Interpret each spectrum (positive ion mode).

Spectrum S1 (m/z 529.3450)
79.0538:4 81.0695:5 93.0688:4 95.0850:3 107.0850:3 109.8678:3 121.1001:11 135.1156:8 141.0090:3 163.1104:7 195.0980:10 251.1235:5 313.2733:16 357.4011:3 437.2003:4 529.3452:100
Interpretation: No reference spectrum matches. No formula scored well. Low-mass fragments fit 135.1156 C10H15+, 121.1001 C9H13+, 107.0850 C8H11+, 95.0850 C7H11+, 93.0688 C7H9+, 81.0695 C6H9+, 79.0538 C6H7+. RT 5.6 min.

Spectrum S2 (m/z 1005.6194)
79.0541:9[C6H7+] 81.0696:10[C6H9+] 91.0531:6[C7H7+] 91.8693:9 93.0693:10[C7H9+] 95.0848:7[C7H11+] 105.0692:9[C8H9+] 107.0851:10[C8H11+] 121.1003:6[C9H13+] 147.1167:7[C11H15+] 185.1301:7 220.8750:6 315.1913:15 331.1884:7[C20H27O4+] 333.2023:16 347.1796:10[C15H27N2O7+] 363.0183:8[C12H11O13+] 695.4070:10[C36H59N2O11+] 713.4435:10[C38H65O12+] 768.1572:7 879.5479:15[C47H79N2O13+] 889.4891:7[C48H73O15+] 959.5772:42[C52H83N2O14+] 1005.6246:100[precursor]
Interpretation: Ion C54H89N2O15+, likely [M+NH4]+ of C54H85NO15; structure open. (p = 0.71). RT 5.7 min.
Candidates for C54H85NO15 [M+NH4]+, with the chance of each: COC1CC(CC(C)C2CC(=O)C(C)C=C(C)C(O)C(OC)C(=O)C(C)CC(C)C=CC=CC=C(C)C(OCCOCCO)CC3CCC(C)C(O)(O3)C(=O)C(=O)N3CCCCC3C(=O)O2)CCC1O, p=29%; COC1CC2CCC(C)C(O)(O2)C(=O)C(=O)N2CCCCC2C(=O)OC(C(C)CC2CCC(OCC(O)CO)C(OC)C2)CC(=O)C(C)C=C(C)C(O)C(OC)C(=O)C(C)CC(C)C=CC=CC=C1C, p=8%; COC1CC(CC(C)C2CC(=O)C(C)C=C(C)C(O)C(OC)C(=O)C(C)CC(C)C=CC=CC=C(C)C(OCC(CO)CO)CC3CCC(C)C(O)(O3)C(=O)C(=O)N3CCCCC3C(=O)O2)CCC1O, p=8%; COC1CC2CCC(C)C(O)(O2)C(=O)C(=O)N2CCCCC2C(=O)OC(C(C)CC2CCC(OCCO)C(OC)C2)CC(=O)C(C)C=C(C)C(OCCO)C(O)C(=O)C(C)CC(C)C=CC=CC=C1C, p=6%; COC1CC2CCC(C)C(O)(O2)C(=O)C(=O)N2CCCCC2C(=O)OC(C(C)CC2CCC(OCCO)C(OCCO)C2)CC(=O)C(C)C=C(C)C(O)C(OC)C(=O)C(C)CC(C)C=CC=CC=C1C, p=5%; something else, p=44%

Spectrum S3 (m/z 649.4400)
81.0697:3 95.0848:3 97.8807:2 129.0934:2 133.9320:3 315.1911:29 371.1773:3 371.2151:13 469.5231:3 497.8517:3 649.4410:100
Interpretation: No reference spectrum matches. No formula scored well. Low-mass fragments fit 95.0848 C7H11+, 81.0697 C6H9+. RT 5.9 min.

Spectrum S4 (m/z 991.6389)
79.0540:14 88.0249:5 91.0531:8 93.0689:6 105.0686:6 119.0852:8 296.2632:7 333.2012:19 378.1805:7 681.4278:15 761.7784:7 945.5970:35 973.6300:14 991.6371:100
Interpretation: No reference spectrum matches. No formula scored well. Losses from the precursor: H2O to 973.6300, C2H6O to 945.5970. Low-mass fragments fit 119.0852 C9H11+, 105.0686 C8H9+, 93.0689 C7H9+, 91.0531 C7H7+, 79.0540 C6H7+. RT 5.8 min.

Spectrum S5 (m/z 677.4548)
81.0697:1 83.0852:1 85.1009:1[C6H13+] 95.0849:1[C7H11+] 109.1004:1 139.0357:1[C5H8NaO3+] 205.0824:1 211.0569:1[C8H12NaO5+] 223.1297:1[C11H20NaO3+] 225.1078:2[C10H18NaO4+] 281.1352:1 307.1500:1[C15H24NaO5+] 313.2723:3[C19H37O3+] 319.1486:1 335.2528:1 347.1813:1[C18H28NaO5+] 365.1913:22[C18H30NaO6+] 407.2741:1[C22H40NaO5+] 421.2169:13[C21H34NaO7+] 507.3629:1 519.3605:1 537.3724:5[C29H54NaO7+] 619.4129:1 631.4164:4[C35H60NaO8+] 659.4451:2[C37H64NaO8+] 677.4553:100[precursor]
Interpretation: Best ion formula, uncertain: C37H66NaO9+. This ion alone may not settle the call. (p = 0.51). RT 5.7 min.

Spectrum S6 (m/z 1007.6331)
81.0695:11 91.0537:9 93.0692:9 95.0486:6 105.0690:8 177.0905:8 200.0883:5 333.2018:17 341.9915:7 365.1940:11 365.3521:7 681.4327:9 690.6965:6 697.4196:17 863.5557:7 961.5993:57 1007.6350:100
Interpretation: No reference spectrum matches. No formula scored well. Low-mass fragments fit 105.0690 C8H9+, 95.0486 C6H7O+, 93.0692 C7H9+, 91.0537 C7H7+, 81.0695 C6H9+. RT 5.7 min.

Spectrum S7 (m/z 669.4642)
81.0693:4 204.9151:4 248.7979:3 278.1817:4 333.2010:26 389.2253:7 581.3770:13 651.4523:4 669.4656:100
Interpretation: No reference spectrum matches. Tentative formulas, best first: C36H65N2O9+ 0.79. The first would be C36H64N2O9 as [M+H]+. Assuming C36H65N2O9+: main product ions: 651.4523 C36H63N2O8+, 581.3770 C31H53N2O8+, 389.2253 C18H33N2O7+, 333.2010 C15H29N2O6+, 81.0693 C6H9+. Losses from the precursor: H2O to 651.4523. RT 5.9 min.

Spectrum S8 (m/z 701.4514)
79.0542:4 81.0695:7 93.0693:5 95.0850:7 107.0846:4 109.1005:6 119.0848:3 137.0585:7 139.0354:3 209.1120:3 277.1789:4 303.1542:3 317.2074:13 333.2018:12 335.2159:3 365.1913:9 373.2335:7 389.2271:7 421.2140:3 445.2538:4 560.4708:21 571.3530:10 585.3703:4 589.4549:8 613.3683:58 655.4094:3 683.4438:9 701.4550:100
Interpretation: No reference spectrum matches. No formula scored well. Low-mass fragments fit 119.0848 C9H11+, 109.1005 C8H13+, 107.0846 C8H11+, 95.0850 C7H11+, 93.0693 C7H9+, 81.0695 C6H9+, 79.0542 C6H7+. RT 5.6 min.

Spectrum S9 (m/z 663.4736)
81.0696:1[C6H9+] 83.0853:1 85.1007:1 93.0695:1 95.0849:1 147.1157:1 313.2717:3[C19H37O3+] 333.2010:1 333.2769:1 349.1950:1[C18H30NaO5+] 350.2006:1 351.2121:21[C18H32NaO5+] 383.1371:1 407.2378:14[C21H36NaO6+] 439.2025:1 495.2602:2 551.3264:1 663.4754:100[precursor]
Interpretation: [M+Na]+ of C37H68O8; a weak lead is CCCCCC(O)C=CC1C(O)CC(O)C1CCCCCCC(=O)OCC(O)COC(=O)CCCCCCCCCCC(C)C or something close to it. (p = 0.50). RT 5.8 min.

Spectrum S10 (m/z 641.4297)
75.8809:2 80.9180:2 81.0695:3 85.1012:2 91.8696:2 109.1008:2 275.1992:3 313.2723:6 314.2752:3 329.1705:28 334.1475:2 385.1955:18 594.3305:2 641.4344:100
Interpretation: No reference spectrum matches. No formula scored well. Low-mass fragments fit 109.1008 C8H13+, 85.1012 C6H13+, 81.0695 C6H9+. RT 5.9 min.

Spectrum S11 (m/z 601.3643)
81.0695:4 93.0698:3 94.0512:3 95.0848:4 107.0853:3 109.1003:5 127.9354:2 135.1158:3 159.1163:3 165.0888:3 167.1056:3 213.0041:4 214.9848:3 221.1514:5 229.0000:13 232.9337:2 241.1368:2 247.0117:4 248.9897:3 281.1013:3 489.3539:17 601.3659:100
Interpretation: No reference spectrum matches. No formula scored well. Low-mass fragments fit 159.1163 C12H15+, 135.1158 C10H15+, 109.1003 C8H13+, 107.0853 C8H11+, 95.0848 C7H11+, 93.0698 C7H9+, 81.0695 C6H9+. RT 5.7 min.

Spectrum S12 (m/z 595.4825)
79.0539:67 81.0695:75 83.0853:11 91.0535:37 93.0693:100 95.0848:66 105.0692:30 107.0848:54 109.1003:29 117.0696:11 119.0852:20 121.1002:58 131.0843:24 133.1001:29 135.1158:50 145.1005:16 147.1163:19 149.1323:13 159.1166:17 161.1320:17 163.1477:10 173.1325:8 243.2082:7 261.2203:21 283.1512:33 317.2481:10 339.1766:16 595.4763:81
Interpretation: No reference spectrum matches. Tentative formulas, best first: C43H63O+ 0.37. Low-mass fragments fit 163.1477 C12H19+, 161.1320 C12H17+, 147.1163 C11H15+, 145.1005 C11H13+, 135.1158 C10H15+, 133.1001 C10H13+, 131.0843 C10H11+, 121.1002 C9H13+, 119.0852 C9H11+, 117.0696 C9H9+, 109.1003 C8H13+, 107.0848 C8H11+, 105.0692 C8H9+, 95.0848 C7H11+, 93.0693 C7H9+, 91.0535 C7H7+, 83.0853 C6H11+, 81.0695 C6H9+, 79.0539 C6H7+. RT 5.8 min.

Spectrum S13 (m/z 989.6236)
79.0539:3[C6H7+] 81.0696:5[C6H9+] 91.0538:5[C7H7+] 93.0694:9[C7H9+] 95.0850:6[C7H11+] 105.0691:4[C8H9+] 107.0852:4[C8H11+] 115.0301:4 123.0250:3 133.1001:5[C10H13+] 145.0702:4 315.1906:6[C15H27N2O5+] 333.2002:5[C15H29N2O6+] 349.1988:5[C20H29O5+] 663.4210:7 665.4321:5[C36H61N2O9+] 679.4115:8[C36H59N2O10+] 695.4075:7[C36H59N2O11+] 697.4189:11 733.6887:4 943.5811:16[C52H83N2O13+] 989.6251:100[precursor]
Interpretation: Ion C54H89N2O14+, likely [M+NH4]+ of C54H85NO14; structure open. (p = 0.71). RT 5.7 min.
Candidates for C54H85NO14 [M+NH4]+, with the chance of each: COC1CC2CCC(C)C(O)(O2)C(=O)C(=O)N2CCCCC2C(=O)OC(C(C)CC2CCC(OCCO)C(OC)C2)CC(=O)C(C)C=C(C)C(O)C(OC)C(=O)C(C)C(C)C(C)C=CC=CC=C1C, p=29%; COCCOC1CCC(CC(C)C2CC(=O)C(C)C=C(C)C(O)C(OC)C(=O)C(C)CC(C)C=CC=CC=C(C)C(OC)CC3CCC(C)C(O)(O3)C(=O)C(=O)N3CCCCC3C(=O)O2)CC1OC, p=8%; COC1CC2CCC(C)C(O)(O2)C(=O)C(=O)N2CCCCC2C(=O)OC(C(C)CC2CCC(OCCO)C(OC)C2)CC(=O)C(C)C=C(C)C(O)C(OC)C(=O)C(C)CCC(C)C=CC=CC=C1C, p=5%; COC1CC2(C)CCC(C)C(O)(O2)C(=O)C(=O)N2CCCCC2C(=O)OC(C(C)CC2CCC(OCCO)C(OC)C2)CC(=O)C(C)C=C(C)C(O)C(OC)C(=O)C(C)CC(C)C=CC=CC=C1C, p=5%; COC1CC2CCC(C)C(O)(O2)C(=O)C(=O)N2CCCCC2C(=O)OC(C(C)CC2CCC(OCCO)C(OC)C2)CCC(C)(C=O)C=C(C)C(O)C(OC)C(=O)C(C)CC(C)C=CC=CC=C1C, p=4%; something else, p=49%

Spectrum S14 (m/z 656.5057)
79.0538:16[C6H7+] 81.0696:46[C6H9+] 83.0849:13[C6H11+] 85.1008:11[C6H13+] 91.0538:13[C7H7+] 93.0692:19[C7H9+] 95.0485:16[C6H7O+] 95.0850:28[C7H11+] 97.1008:10[C7H13+] 105.0691:12[C8H9+] 107.0852:13[C8H11+] 109.0642:41[C7H9O+] 109.1006:18[C8H13+] 119.0847:14[C9H11+] 121.1005:16[C9H13+] 131.0852:12[C10H11+] 145.1004:10[C11H13+] 147.0796:12[C10H11O+] 147.1158:9[C11H15+] 149.0954:9[C10H13O+] 163.1107:9[C11H15O+] 227.1266:9[C12H19O4+] 241.1420:10[C13H21O4+] 273.1835:38[C18H25O2+] 291.1946:18[C18H27O3+] 313.2716:100[C19H37O3+] 365.2312:11 603.4556:9[C37H63O6+]
Interpretation: [M+NH4]+ of C37H66O8; a weak lead is CCCCCC(O)C=CC1C(O)CC(O)C1CC=CCC(=O)OCC(O)COC(=O)CCCCCCCCCCCCC(C)C or something close to it. Likely class: Fatty Acyls. (p = 0.50). RT 5.8 min.
Candidates for C37H66O8 [M+NH4]+, with the chance of each: CCCCCCCCCCCCCCCC(=O)OCC(O)COC(=O)CC=CCC1C(O)CC(O)C1C=CC(O)CCCCC, p=10%; CCCCCC(O)C=CC1C(O)CC(O)C1CC=CCC(=O)OCC(O)COC(=O)CCCCCCCCCCCCC(C)C, p=7%; Bullatalicin, CCCCCCCCCCC(O)C1CCC(C(O)CCC(O)C2CCC(CCCCCCCC(O)CC3=CC(C)OC3=O)O2)O1, p=5%; something else, p=78%

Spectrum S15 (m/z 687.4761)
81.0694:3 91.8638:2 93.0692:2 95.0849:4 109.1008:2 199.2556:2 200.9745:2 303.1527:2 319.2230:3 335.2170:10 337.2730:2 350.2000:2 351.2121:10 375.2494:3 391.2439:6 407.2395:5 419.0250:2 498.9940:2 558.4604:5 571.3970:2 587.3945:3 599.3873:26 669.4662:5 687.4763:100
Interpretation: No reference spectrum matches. No formula scored well. Losses from the precursor: H2O to 669.4662. Low-mass fragments fit 109.1008 C8H13+, 95.0849 C7H11+, 93.0692 C7H9+, 81.0694 C6H9+. RT 5.7 min.

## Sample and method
Organism or sample type: Cucumis melo
Mass spectrometer: Q Exactive
Material: seed radicle
Treatment: TasA
Project: Bacterized roots 3 (missing samples)
Tags: roots, non-targeted metabolomics, roote-microbe-interaction
